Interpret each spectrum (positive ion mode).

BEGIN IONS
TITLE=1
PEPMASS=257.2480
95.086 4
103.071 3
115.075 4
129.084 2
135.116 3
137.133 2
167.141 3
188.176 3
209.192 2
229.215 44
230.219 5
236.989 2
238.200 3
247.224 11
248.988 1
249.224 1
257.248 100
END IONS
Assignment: Tentatively Ethyl myristate, CCCCCCCCCCCCCC(=O)OCC or a related isomer (C16H32O2, [M+H]+). Likely class: Fatty Acyls. It comes off at 8.2 min.
Chance of each structure for C16H32O2 [M+H]+: Ethyl myristate, CCCCCCCCCCCCCC(=O)OCC 0.67 | none of these 0.33
Fragment ions: 95.086 C7H11+ | 115.075 C6H11O2+ | 135.116 C10H15+ | 137.133 C10H17+ | 229.215 C14H29O2+ loss of C2H4 | 257.248 precursor

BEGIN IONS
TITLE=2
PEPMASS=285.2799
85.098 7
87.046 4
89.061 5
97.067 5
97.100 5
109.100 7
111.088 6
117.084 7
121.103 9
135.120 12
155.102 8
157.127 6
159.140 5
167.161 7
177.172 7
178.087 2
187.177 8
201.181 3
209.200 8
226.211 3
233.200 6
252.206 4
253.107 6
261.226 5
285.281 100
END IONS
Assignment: Best ion formula, uncertain: C18H37O2+. This scan alone may not settle the call. It comes off at 8.2 min.

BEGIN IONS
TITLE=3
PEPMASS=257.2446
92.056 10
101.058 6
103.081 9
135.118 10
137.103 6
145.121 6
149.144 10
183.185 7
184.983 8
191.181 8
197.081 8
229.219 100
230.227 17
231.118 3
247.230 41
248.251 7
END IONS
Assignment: Ion formula C16H33O2+; adduct and structure open. This scan alone may not settle the call. It comes off at 8.2 min.

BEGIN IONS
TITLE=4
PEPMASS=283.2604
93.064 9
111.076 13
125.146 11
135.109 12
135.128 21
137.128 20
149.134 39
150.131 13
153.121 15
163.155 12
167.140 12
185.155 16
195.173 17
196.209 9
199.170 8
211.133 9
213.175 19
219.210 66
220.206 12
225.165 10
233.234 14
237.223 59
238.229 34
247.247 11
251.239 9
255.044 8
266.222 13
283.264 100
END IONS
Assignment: Ion formula C18H35O2+; adduct and structure open. This scan alone may not settle the call. It comes off at 8.4 min.

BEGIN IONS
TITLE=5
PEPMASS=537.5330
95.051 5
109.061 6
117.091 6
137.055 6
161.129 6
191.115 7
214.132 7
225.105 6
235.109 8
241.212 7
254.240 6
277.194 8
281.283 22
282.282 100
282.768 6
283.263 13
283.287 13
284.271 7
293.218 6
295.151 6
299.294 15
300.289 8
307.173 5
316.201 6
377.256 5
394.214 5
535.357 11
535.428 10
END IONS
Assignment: Ion formula C34H69N2O2+; adduct and structure open. This scan alone may not settle the call. It comes off at 8.4 min.

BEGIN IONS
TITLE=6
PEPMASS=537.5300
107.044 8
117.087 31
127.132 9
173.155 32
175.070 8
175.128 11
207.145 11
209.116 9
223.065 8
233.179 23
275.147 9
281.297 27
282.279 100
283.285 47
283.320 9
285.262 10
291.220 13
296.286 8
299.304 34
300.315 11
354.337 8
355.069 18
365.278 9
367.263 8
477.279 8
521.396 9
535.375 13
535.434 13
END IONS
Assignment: C34H69N2O2+; most likely C34H68N2O2 as [M+H]+. No structure assigned. This scan alone may not settle the call. It comes off at 8.5 min.
Chance of each structure for C34H68N2O2 [M+H]+: N-[2-(hexadecanoylamino)ethyl]hexadecanamide, CCCCCCCCCCCCCCCC(=O)NCCNC(=O)CCCCCCCCCCCCCCC 0.21 | 2-hexyl-N-[2-(2-hexyldecanoylamino)ethyl]decanamide, CCCCCCCCC(CCCCCC)C(=O)NCCNC(=O)C(CCCCCC)CCCCCCCC 0.03 | none of these 0.76
Fragment ions: 173.155 C10H21O2+ | 281.297 C18H37N2+ | 282.279 C18H36NO+ | 299.304 C18H39N2O+ | 354.337 C22H44NO2+

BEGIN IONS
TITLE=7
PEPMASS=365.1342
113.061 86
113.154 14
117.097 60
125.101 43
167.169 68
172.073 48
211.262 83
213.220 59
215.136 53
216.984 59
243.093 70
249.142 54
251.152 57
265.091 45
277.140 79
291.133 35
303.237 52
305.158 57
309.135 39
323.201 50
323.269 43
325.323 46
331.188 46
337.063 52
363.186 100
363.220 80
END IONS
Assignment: Mass differences fit C2H2O3 to 291.133. Low-mass fragments fit 113.061 C6H9O2+. It comes off at 8.6 min.

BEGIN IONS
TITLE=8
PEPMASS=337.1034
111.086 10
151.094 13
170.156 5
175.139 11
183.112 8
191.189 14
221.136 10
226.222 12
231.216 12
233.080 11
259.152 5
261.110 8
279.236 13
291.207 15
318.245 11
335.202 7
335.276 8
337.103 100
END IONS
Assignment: Best ion formula, uncertain: C18H18NaO5+. This scan alone may not settle the call. It comes off at 9.5 min.

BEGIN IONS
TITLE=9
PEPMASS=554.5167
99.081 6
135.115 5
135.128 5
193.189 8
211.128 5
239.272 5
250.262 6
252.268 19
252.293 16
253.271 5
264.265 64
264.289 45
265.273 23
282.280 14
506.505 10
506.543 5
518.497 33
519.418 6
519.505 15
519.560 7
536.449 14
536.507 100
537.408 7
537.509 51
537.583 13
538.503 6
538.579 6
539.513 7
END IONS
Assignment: C34H68NO4+; most likely C34H67NO4 as [M+H]+. No structure assigned. Likely class: Sphingolipids. It comes off at 9.6 min.
Fragment ions: 99.081 C6H11O+ | 239.272 C17H35+ | 252.268 C17H34N+ | 282.280 C18H36NO+ | 518.497 C34H64NO2+ loss of 2 H2O | 536.507 C34H66NO3+ loss of H2O

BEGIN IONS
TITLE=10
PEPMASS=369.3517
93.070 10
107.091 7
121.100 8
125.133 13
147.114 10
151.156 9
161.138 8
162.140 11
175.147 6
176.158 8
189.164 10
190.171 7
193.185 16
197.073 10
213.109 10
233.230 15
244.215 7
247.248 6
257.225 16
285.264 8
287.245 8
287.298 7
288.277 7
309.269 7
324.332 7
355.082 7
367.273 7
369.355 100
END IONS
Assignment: Ion formula C27H45+; adduct and structure open. This scan alone may not settle the call. It comes off at 9.6 min.

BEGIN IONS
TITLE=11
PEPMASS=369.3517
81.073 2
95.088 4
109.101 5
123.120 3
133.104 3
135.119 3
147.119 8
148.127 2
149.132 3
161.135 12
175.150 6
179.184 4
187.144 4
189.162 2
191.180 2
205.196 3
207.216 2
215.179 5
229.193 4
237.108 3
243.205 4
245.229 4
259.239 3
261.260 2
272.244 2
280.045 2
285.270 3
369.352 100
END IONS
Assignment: Ion formula C27H45+; adduct and structure open. It comes off at 9.6 min.

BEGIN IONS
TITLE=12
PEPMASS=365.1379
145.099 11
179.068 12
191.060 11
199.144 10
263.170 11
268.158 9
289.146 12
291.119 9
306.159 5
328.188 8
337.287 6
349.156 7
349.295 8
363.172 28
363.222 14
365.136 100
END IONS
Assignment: Best ion formula, uncertain: C20H22NaO5+. Another ion of the same compound would help confirm this. It comes off at 9.6 min.

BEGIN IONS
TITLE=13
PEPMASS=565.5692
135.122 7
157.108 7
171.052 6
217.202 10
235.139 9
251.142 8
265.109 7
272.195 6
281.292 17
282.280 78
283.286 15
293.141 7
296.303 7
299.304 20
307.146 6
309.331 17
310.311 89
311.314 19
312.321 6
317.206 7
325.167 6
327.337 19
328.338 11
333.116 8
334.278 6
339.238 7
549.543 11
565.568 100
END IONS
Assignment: [M+H]+ of C36H72N2O2; probably N-[2-(hexadecanoylamino)ethyl]octadecanamide, CCCCCCCCCCCCCCCCCC(=O)NCCNC(=O)CCCCCCCCCCCCCCC or a near isomer. Likely class: Fatty Acyls. This scan alone may not settle the call. It comes off at 9.7 min.
Chance of each structure for C36H72N2O2 [M+H]+: N-[2-(hexadecanoylamino)ethyl]octadecanamide, CCCCCCCCCCCCCCCCCC(=O)NCCNC(=O)CCCCCCCCCCCCCCC 0.74 | none of these 0.26
Fragment ions: 282.280 C18H36NO+ | 299.304 C18H39N2O+ | 310.311 C20H40NO+ | 327.337 C20H43N2O+ | 565.568 precursor

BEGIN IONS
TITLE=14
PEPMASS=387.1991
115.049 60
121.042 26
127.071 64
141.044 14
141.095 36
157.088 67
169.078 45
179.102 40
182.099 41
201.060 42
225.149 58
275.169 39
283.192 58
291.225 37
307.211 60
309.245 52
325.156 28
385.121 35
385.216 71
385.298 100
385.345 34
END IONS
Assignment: Mass differences fit C6H10O5 to 225.149. Low-mass fragments fit 115.049 C4H7N2O2+. It comes off at 9.7 min.

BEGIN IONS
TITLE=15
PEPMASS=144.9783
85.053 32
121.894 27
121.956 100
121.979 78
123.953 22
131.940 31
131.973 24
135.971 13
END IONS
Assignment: Likely inorganic or metal-containing ion. This scan alone may not settle the call. It comes off at 9.8 min.

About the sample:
Organism or sample type: Homo sapiens
Acquired on: maXis
Preparation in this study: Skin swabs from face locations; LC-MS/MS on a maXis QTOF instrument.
Treatment: Colgate facial cleanser
Time: day 1, 8 hours after first use
Material: facial skin swab
Study: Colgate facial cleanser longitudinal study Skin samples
Tags: Facial cleanser, skin, temporal
